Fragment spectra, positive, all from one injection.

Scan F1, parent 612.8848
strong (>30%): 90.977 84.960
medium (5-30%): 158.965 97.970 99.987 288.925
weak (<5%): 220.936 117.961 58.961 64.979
Likely inorganic or metal-containing ion.

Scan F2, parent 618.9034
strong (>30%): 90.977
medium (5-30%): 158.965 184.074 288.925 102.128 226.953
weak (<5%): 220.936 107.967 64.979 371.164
Likely inorganic or metal-containing ion.

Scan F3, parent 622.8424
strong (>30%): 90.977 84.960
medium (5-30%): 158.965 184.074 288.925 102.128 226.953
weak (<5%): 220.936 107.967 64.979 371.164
Likely inorganic or metal-containing ion.

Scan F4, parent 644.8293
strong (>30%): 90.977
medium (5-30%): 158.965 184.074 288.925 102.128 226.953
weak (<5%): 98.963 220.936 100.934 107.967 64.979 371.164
Likely inorganic or metal-containing ion.

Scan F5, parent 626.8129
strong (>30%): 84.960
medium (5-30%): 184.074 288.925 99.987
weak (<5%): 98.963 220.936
Likely inorganic or metal-containing ion.

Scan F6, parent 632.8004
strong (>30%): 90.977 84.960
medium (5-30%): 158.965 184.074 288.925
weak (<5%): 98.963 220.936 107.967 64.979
Likely inorganic or metal-containing ion.

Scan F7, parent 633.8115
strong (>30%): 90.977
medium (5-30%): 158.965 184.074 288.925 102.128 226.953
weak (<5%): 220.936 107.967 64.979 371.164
Likely inorganic or metal-containing ion.

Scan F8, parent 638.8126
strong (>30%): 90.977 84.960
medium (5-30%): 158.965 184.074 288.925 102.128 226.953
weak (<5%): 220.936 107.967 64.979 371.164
Likely inorganic or metal-containing ion.

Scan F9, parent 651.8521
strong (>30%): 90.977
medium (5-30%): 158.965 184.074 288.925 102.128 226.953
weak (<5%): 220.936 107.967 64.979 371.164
Likely inorganic or metal-containing ion.

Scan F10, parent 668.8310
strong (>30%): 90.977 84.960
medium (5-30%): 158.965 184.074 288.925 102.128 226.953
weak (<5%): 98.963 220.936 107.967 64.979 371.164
Likely inorganic or metal-containing ion.

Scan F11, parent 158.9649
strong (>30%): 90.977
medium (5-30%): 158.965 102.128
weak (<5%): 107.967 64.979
Likely inorganic or metal-containing ion.

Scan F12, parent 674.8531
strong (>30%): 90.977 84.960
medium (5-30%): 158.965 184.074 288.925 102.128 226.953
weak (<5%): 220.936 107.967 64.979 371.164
Likely inorganic or metal-containing ion.

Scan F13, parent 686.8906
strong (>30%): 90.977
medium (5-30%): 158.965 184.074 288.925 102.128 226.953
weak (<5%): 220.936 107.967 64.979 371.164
Likely inorganic or metal-containing ion.

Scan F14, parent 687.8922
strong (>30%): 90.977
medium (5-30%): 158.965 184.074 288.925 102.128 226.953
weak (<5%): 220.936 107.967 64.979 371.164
Likely inorganic or metal-containing ion.

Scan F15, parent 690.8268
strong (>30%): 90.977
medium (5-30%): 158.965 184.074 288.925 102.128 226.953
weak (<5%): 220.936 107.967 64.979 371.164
Likely inorganic or metal-containing ion.
